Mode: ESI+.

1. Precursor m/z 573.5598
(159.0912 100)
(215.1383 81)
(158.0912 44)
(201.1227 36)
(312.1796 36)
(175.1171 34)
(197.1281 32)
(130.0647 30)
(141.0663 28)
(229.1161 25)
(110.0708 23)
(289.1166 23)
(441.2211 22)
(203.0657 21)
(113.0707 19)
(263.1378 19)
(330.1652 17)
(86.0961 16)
Small ions: 159.0912 C10H11N2+, 130.0647 C9H8N+, 113.0707 C5H9N2O+, 110.0708 C5H8N3+, 86.0961 C5H12N+. Often a marker: 159.0912 (tryptophan immonium), 130.0647 (indole methylene), 110.0708 (histidine immonium); isomers are possible. No formula scored well. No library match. Retention 2.9 min.

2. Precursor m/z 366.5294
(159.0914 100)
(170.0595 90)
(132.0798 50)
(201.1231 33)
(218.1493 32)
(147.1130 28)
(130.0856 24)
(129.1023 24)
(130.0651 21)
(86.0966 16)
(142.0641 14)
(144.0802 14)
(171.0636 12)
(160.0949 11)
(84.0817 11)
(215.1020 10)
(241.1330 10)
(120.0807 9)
Small ions: 159.0914 C10H11N2+, 147.1130 C6H15N2O2+, 144.0802 C10H10N+, 130.0651 C9H8N+, 129.1023 C6H13N2O+, 120.0807 C8H10N+, 86.0966 C5H12N+. Often a marker: 159.0914 (tryptophan immonium), 130.0651 (indole methylene), 86.0966 (leucine or isoleucine immonium); isomers are possible. No formula scored well. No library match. Retention 3.0 min.

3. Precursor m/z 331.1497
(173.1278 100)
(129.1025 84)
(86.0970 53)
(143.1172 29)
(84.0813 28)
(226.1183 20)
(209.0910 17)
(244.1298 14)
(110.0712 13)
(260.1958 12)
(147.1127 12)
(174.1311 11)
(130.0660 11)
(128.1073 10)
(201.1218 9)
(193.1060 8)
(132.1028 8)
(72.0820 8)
Small ions: 147.1127 C6H15N2O2+, 129.1025 C6H13N2O+, 128.1073 C7H14NO+, 110.0712 C5H8N3+, 84.0813 C5H10N+. Often a marker: 84.0813 (lysine or pipecolate immonium); isomers are possible. No formula scored well. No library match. Retention 3.1 min.

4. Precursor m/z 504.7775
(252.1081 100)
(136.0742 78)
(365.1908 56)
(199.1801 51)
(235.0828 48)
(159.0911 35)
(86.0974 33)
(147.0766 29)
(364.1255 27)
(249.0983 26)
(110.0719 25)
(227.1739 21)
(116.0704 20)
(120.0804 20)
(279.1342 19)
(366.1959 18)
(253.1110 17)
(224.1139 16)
Small ions: 159.0911 C10H11N2+, 147.0766 C5H11N2O3+, 120.0804 C8H10N+, 116.0704 C5H10NO2+. Often a marker: 159.0911 (tryptophan immonium), 120.0804 (phenylalanine immonium); isomers are possible. No formula scored well. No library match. Retention 3.4 min.

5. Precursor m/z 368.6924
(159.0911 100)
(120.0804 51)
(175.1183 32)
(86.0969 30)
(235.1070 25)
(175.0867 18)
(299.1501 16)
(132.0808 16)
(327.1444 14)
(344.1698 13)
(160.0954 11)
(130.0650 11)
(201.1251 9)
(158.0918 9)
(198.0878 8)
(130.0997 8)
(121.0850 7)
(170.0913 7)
Small ions: 159.0911 C10H11N2+, 158.0918 C6H12N3O2+, 132.0808 C9H10N+, 130.0650 C9H8N+, 120.0804 C8H10N+, 86.0969 C5H12N+. Often a marker: 159.0911 (tryptophan immonium), 120.0804 (phenylalanine immonium), 86.0969 (leucine or isoleucine immonium); isomers are possible. No formula scored well. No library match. Retention 3.5 min.

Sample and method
Organism or sample type: Mus musculus
Instrument: impact
Run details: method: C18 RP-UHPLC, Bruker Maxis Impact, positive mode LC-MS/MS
Keywords: GNPS, Metabolomics, mus musculus
